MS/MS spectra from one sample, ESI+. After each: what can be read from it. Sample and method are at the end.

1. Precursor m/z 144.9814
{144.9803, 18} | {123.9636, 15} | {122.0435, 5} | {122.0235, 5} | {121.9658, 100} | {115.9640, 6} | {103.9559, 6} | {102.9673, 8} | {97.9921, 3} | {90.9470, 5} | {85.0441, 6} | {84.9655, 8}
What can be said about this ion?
Likely inorganic or metal-containing ion. Confidence 0.80. RT 8.5 min.

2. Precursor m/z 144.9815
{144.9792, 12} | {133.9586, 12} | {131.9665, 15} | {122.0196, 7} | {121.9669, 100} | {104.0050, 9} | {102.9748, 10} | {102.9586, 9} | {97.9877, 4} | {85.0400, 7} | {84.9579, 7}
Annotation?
Tentative composition C2H7ClO3P+. This scan alone may not settle the call. Much of the strong signal is not assigned to this ion. RT 8.6 min.

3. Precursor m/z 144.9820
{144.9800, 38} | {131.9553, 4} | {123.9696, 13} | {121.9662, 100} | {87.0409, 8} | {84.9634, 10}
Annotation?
Tentative composition C5H2N2NaS+. This scan alone may not settle the call. Much of the strong signal is not assigned to this ion. RT 8.6 min.

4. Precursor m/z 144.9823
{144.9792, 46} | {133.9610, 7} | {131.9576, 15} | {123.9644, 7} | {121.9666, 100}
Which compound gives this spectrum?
Likely inorganic or metal-containing ion. Confidence 0.80. RT 8.7 min.

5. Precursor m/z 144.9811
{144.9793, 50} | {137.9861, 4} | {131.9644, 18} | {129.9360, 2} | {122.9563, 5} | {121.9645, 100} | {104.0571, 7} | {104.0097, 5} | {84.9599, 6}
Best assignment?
Tentative composition C2H7ClO3P+. This scan alone may not settle the call. Much of the strong signal is not assigned to this ion. RT 8.7 min.

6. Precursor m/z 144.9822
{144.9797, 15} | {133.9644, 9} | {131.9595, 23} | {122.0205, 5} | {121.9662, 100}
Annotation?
Tentative composition C2H7ClO3P+. This scan alone may not settle the call. Much of the strong signal is not assigned to this ion. RT 8.7 min.

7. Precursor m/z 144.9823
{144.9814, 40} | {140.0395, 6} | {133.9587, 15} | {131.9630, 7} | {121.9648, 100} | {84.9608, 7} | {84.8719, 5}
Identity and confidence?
Tentative composition C2H7ClO3P+. This scan alone may not settle the call. Much of the strong signal is not assigned to this ion. RT 8.7 min.

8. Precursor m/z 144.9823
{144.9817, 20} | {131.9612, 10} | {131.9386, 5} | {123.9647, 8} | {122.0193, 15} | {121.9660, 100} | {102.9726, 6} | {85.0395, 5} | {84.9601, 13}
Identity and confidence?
Tentative composition C2H7ClO3P+. This scan alone may not settle the call. Much of the strong signal is not assigned to this ion. RT 8.7 min.

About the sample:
Source: Citrus sinensis
MS platform: maXis 4G
Strain: Valencia orange
Material: leaf
Extract: ethanol
Project: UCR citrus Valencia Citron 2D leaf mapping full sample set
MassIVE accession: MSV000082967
